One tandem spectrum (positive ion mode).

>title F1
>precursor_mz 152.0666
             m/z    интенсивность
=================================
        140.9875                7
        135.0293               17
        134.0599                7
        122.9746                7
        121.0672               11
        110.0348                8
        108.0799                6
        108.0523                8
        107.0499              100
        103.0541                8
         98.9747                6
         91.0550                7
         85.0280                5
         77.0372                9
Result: No confident formula. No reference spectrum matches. Retention time: 0.5 min.

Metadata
Source given for the study: food metagenome
Acquired on: maXis
Preparation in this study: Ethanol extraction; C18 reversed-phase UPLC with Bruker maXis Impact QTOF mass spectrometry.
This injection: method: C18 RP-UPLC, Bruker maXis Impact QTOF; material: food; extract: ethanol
Dataset: ONR - Human Diet - QTOF
Keywords: food
Repository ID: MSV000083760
